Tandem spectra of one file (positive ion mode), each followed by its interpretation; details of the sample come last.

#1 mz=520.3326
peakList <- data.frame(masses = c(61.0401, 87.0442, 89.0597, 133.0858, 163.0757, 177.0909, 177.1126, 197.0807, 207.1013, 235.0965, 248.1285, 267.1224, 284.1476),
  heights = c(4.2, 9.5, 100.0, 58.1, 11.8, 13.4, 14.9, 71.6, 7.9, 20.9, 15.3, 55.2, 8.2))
[M+NH4]+ of C22H46O12; best candidate, uncertain: undecaethylene glycol, OCCOCCOCCOCCOCCOCCOCCOCCOCCOCCOCCO. Class: Organooxygen compounds. Confidence 0.61. Observed at 2.9 min.
Peak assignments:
m/z 267.1224 C14H19O5+
m/z 248.1285 C14H18NO3+
m/z 235.0965 C13H15O4+
m/z 207.1013 C12H15O3+
m/z 197.0807 C10H13O4+
m/z 177.1126 C8H17O4+
m/z 177.0909 C11H13O2+
m/z 163.0757 C10H11O2+
m/z 133.0858 C6H13O3+
m/z 89.0597 C4H9O2+
m/z 87.0442 C4H7O2+
Candidates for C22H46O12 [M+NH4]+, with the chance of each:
undecaethylene glycol, OCCOCCOCCOCCOCCOCCOCCOCCOCCOCCOCCO, p=0.61
other, p=0.39

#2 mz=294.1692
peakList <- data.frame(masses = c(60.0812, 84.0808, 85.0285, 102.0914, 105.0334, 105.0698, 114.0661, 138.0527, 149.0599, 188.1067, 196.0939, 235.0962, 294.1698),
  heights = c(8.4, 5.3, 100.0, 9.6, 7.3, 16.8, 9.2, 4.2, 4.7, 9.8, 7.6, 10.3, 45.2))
Tentative composition C16H24NO4+. Confidence 0.78. Observed at 2.8 min.
Peak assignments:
m/z 294.1698 C16H24NO4+ precursor
m/z 235.0962 C13H15O4+ (C3H9N lost)
m/z 188.1067 C12H14NO+ (C4H10O3 lost)
m/z 149.0599 C9H9O2+ (C7H15NO2 lost)
m/z 105.0698 C8H9+ (C8H15NO4 lost)
m/z 105.0334 C7H5O+ (C9H19NO3 lost)
m/z 102.0914 C5H12NO+ (C11H12O3 lost)
m/z 85.0285 C4H5O2+
m/z 84.0808 C5H10N+
m/z 60.0812 C3H10N+

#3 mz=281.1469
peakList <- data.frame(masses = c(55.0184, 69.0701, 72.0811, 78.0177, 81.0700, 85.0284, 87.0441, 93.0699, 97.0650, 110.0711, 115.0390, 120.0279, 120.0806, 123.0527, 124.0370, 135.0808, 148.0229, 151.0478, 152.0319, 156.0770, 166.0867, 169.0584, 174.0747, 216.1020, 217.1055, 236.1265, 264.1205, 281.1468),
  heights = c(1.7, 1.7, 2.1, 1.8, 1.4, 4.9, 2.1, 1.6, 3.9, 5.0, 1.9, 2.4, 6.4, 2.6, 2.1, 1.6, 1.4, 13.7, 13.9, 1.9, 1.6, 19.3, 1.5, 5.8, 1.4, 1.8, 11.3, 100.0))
[M+Na]+ of C12H22N2O4; probably Gln-C7:0, CCCCCCC(=O)NC(CCC(N)=O)C(=O)O or a near isomer. Confidence 0.78. Observed at 2.9 min.
Peak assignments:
m/z 281.1468 C12H22N2NaO4+ precursor
m/z 264.1205 C12H19NNaO4+ (NH3 lost)
m/z 236.1265 C11H19NNaO3+ (CH3NO lost)
m/z 169.0584 C5H10N2NaO3+ (C7H12O lost)
m/z 166.0867 C9H12NO2+ (C3H10NNaO2 lost)
m/z 152.0319 C5H7NNaO3+ (C7H15NO lost)
m/z 151.0478 C5H8N2NaO2+ (C7H14O2 lost)
m/z 135.0808 C9H11O+ (C3H11N2NaO3 lost)
m/z 124.0370 C4H7NNaO2+ (C8H15NO2 lost)
m/z 123.0527 C4H8N2NaO+ (C8H14O3 lost)
m/z 120.0806 C8H10N+ (C4H12NNaO4 lost)
m/z 115.0390 C5H7O3+ (C7H15N2NaO lost)
m/z 97.0650 C6H9O+ (C6H13N2NaO3 lost)
m/z 93.0699 C7H9+ (C5H13N2NaO4 lost)
m/z 87.0441 C4H7O2+ (C8H15N2NaO2 lost)
m/z 85.0284 C4H5O2+ (C8H17N2NaO2 lost)
m/z 81.0700 C6H9+
m/z 78.0177 CH4NO3+
m/z 72.0811 C4H10N+
m/z 69.0701 C5H9+
m/z 55.0184 C3H3O+

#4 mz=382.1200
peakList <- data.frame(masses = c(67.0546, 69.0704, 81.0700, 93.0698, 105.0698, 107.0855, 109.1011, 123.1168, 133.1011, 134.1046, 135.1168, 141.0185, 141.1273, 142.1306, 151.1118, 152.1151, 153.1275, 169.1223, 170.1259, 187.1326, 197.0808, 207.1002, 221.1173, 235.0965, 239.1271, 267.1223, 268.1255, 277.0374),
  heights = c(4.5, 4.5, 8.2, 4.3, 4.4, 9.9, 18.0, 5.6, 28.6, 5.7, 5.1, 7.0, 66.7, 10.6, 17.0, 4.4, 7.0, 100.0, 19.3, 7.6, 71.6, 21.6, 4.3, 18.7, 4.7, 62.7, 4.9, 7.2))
Fragments with one fitting formula: 169.1223 C10H17O2+, 153.1275 C10H17O+, 151.1118 C10H15O+, 141.1273 C9H17O+, 141.0185 C6H5O4+, 135.1168 C10H15+, 133.1011 C10H13+, 123.1168 C9H15+, 109.1011 C8H13+, 107.0855 C8H11+, 81.0700 C6H9+. Observed at 2.9 min.

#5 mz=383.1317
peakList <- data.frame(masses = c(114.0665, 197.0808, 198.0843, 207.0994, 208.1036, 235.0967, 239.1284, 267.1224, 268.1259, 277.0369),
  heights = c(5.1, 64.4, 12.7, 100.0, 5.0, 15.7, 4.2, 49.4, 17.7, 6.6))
Tentative composition C16H24NaO9+. A better scan would help confirm this. Confidence 0.68. Observed at 2.9 min.
Peak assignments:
m/z 267.1224 C14H19O5+ (C2H5NaO4 lost)
m/z 239.1284 C13H19O4+ (C3H5NaO5 lost)
m/z 235.0967 C13H15O4+ (C3H9NaO5 lost)
m/z 207.0994 C10H16NaO3+ (C6H8O6 lost)
m/z 197.0808 C10H13O4+ (C6H11NaO5 lost)

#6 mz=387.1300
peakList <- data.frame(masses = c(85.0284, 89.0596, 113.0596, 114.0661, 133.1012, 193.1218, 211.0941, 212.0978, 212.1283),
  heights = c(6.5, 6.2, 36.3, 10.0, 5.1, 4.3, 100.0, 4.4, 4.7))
Fragments with one fitting formula: 133.1012 C10H13+, 114.0661 C4H8N3O+, 113.0596 C6H9O2+, 89.0596 C4H9O2+, 85.0284 C4H5O2+. Formula candidates: C18H19N4O6+ (96% of fragment height). Observed at 2.8 min.

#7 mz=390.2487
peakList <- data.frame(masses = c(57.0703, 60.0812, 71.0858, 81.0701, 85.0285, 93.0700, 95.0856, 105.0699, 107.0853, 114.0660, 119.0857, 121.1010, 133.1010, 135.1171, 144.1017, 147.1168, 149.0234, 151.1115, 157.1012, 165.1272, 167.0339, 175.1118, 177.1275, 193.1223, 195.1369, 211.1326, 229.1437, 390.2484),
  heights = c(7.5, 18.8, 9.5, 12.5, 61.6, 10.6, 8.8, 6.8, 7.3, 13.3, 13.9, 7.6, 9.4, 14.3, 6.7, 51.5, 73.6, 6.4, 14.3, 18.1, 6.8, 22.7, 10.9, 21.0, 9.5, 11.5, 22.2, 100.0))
Ion C19H36NO7+, likely [M+H]+ of C19H35NO7; structure open. Confidence 0.92. Observed at 2.9 min.
Peak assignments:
m/z 390.2484 C19H36NO7+ precursor
m/z 229.1437 C12H21O4+ (C7H15NO3 lost)
m/z 211.1326 C12H19O3+ (C7H17NO4 lost)
m/z 195.1369 C12H19O2+ (C7H17NO5 lost)
m/z 193.1223 C12H17O2+ (C7H19NO5 lost)
m/z 177.1275 C12H17O+
m/z 175.1118 C12H15O+
m/z 167.0339 C8H7O4+
m/z 165.1272 C11H17O+
m/z 157.1012 C12H13+
m/z 151.1115 C10H15O+
m/z 149.0234 C8H5O3+
m/z 147.1168 C11H15+
m/z 144.1017 C7H14NO2+
m/z 135.1171 C10H15+
m/z 133.1010 C10H13+
m/z 121.1010 C9H13+
m/z 119.0857 C9H11+
m/z 107.0853 C8H11+
m/z 105.0699 C8H9+
m/z 95.0856 C7H11+
m/z 93.0700 C7H9+
m/z 85.0285 C4H5O2+
m/z 81.0701 C6H9+
m/z 71.0858 C5H11+
m/z 60.0812 C3H10N+
m/z 57.0703 C4H9+

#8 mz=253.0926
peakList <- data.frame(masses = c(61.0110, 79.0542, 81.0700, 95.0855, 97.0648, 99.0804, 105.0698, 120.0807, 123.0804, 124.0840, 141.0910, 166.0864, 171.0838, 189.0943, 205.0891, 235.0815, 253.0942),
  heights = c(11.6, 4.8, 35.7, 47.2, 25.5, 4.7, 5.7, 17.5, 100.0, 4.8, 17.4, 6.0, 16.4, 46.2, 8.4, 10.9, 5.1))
Precursor loses H2O to 235.0815. Formula candidates: C10H21O3S2+ (81% of fragment height). Observed at 2.8 min.

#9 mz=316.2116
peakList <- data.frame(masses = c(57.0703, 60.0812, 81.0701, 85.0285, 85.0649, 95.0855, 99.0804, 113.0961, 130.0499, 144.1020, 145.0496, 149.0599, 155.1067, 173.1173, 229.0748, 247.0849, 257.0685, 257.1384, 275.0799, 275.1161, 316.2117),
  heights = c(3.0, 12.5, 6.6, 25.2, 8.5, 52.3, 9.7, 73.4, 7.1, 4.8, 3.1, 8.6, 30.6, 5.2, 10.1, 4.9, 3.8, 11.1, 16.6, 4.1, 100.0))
Ion C16H30NO5+, likely [M+H]+ of C16H29NO5; structure open. Confidence 0.85. Observed at 2.9 min.
Peak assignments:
m/z 316.2117 C16H30NO5+ precursor
m/z 257.1384 C13H21O5+ (C3H9N lost)
m/z 173.1173 C9H17O3+ (C7H13NO2 lost)
m/z 155.1067 C9H15O2+ (C7H15NO3 lost)
m/z 149.0599 C9H9O2+ (C7H21NO3 lost)
m/z 145.0496 C6H9O4+ (C10H21NO lost)
m/z 144.1020 C7H14NO2+ (C9H16O3 lost)
m/z 130.0499 C5H8NO3+ (C11H22O2 lost)
m/z 113.0961 C7H13O+
m/z 99.0804 C6H11O+
m/z 95.0855 C7H11+
m/z 85.0649 C5H9O+
m/z 85.0285 C4H5O2+
m/z 81.0701 C6H9+
m/z 60.0812 C3H10N+
m/z 57.0703 C4H9+

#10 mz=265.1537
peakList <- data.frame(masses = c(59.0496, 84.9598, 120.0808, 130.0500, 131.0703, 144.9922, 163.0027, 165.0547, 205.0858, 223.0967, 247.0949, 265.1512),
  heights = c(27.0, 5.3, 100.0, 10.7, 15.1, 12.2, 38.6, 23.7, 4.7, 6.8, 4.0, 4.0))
Fragments with one fitting formula: 131.0703 C6H11O3+, 130.0500 C5H8NO3+, 120.0808 C8H10N+, 59.0496 C3H7O+. Observed at 2.9 min.

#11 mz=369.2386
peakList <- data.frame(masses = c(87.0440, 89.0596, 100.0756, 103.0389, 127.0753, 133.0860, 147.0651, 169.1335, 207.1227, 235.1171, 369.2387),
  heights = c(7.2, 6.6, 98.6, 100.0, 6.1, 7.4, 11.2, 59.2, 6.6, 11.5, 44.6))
Tentative composition C19H33N2O5+. A better scan would help confirm this. Confidence 0.87. Observed at 2.9 min.
Peak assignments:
m/z 369.2387 C19H33N2O5+ precursor
m/z 207.1227 C9H19O5+ (C10H14N2 lost)
m/z 169.1335 C9H17N2O+
m/z 147.0651 C6H11O4+
m/z 127.0753 C7H11O2+
m/z 103.0389 C4H7O3+
m/z 100.0756 C5H10NO+
m/z 87.0440 C4H7O2+

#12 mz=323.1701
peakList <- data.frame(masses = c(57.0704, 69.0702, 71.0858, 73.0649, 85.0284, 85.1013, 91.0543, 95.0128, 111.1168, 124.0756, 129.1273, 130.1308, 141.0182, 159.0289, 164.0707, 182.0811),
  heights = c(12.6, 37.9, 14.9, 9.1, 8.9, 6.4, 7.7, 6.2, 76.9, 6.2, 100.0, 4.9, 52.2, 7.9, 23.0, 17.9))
Ion C14H27O8+, likely [M+H]+ of C14H26O8; structure open. Confidence 0.90. Observed at 2.8 min.
Peak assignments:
m/z 159.0289 C6H7O5+ (C8H20O3 lost)
m/z 141.0182 C6H5O4+ (C8H22O4 lost)
m/z 129.1273 C8H17O+ (C6H10O7 lost)
m/z 111.1168 C8H15+
m/z 95.0128 C5H3O2+
m/z 91.0543 C7H7+
m/z 85.1013 C6H13+
m/z 85.0284 C4H5O2+
m/z 73.0649 C4H9O+
m/z 71.0858 C5H11+
m/z 69.0702 C5H9+
m/z 57.0704 C4H9+

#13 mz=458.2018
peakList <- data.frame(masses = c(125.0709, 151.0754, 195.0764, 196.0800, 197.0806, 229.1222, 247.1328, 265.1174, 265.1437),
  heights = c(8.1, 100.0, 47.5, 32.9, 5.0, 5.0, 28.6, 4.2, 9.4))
Ion C21H32NO10+, likely [M+NH4]+ of C21H28O10; structure open. Confidence 0.79. Observed at 2.9 min.
Peak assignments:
m/z 265.1437 C15H21O4+ (C6H11NO6 lost)
m/z 247.1328 C15H19O3+
m/z 229.1222 C15H17O2+
m/z 151.0754 C9H11O2+
Candidates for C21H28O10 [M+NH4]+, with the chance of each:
gamma-CEHC glucuronide, Cc1c(OC2OC(C(=O)O)C(O)C(O)C2O)cc2c(c1C)OC(C)(CCC(=O)O)CC2, p=0.13
other, p=0.87

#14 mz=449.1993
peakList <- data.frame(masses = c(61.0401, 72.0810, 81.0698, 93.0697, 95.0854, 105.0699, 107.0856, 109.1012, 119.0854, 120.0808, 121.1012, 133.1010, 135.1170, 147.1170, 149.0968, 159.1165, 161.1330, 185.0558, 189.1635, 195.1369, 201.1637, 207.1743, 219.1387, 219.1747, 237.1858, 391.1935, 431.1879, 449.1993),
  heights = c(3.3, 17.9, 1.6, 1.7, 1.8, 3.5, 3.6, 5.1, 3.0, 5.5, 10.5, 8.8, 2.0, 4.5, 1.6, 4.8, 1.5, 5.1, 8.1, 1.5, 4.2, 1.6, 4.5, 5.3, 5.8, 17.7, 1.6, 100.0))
Fragments with one fitting formula: 161.1330 C12H17+, 159.1165 C12H15+, 149.0968 C10H13O+, 147.1170 C11H15+, 135.1170 C10H15+, 133.1010 C10H13+, 121.1012 C9H13+, 120.0808 C8H10N+, 119.0854 C9H11+, 109.1012 C8H13+, 107.0856 C8H11+, 105.0699 C8H9+, 95.0854 C7H11+, 93.0697 C7H9+, 81.0698 C6H9+, 72.0810 C4H10N+. Observed at 2.9 min.

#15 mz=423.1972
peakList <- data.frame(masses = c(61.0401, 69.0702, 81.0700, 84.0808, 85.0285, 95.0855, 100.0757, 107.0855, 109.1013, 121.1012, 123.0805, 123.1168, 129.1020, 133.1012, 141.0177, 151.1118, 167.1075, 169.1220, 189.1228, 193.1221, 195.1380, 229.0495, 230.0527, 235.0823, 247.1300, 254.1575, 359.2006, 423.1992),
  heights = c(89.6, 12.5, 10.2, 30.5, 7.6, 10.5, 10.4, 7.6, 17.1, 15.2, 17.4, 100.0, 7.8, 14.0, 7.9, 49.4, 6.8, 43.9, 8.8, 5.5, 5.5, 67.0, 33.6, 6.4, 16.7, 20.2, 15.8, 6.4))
Fragments with one fitting formula: 151.1118 C10H15O+, 133.1012 C10H13+, 129.1020 C6H13N2O+, 123.1168 C9H15+, 123.0805 C8H11O+, 121.1012 C9H13+, 109.1013 C8H13+, 107.0855 C8H11+, 100.0757 C5H10NO+, 95.0855 C7H11+, 85.0285 C4H5O2+, 84.0808 C5H10N+, 81.0700 C6H9+, 69.0702 C5H9+. Observed at 2.8 min.

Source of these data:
Source: Homo sapiens
Mass spectrometer: Q Exactive
Preparation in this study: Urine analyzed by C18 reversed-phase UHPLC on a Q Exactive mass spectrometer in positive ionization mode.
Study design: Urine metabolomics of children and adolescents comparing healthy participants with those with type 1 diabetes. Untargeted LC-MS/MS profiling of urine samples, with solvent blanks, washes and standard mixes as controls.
Run details: clinical group: healthy; method: C18 RP-UHPLC positive mode, Q Exactive; material: urine
Project: SEED Grants - - Urine
Tags: GNPS, Urine, SEED Grants, Metabolomics
Repository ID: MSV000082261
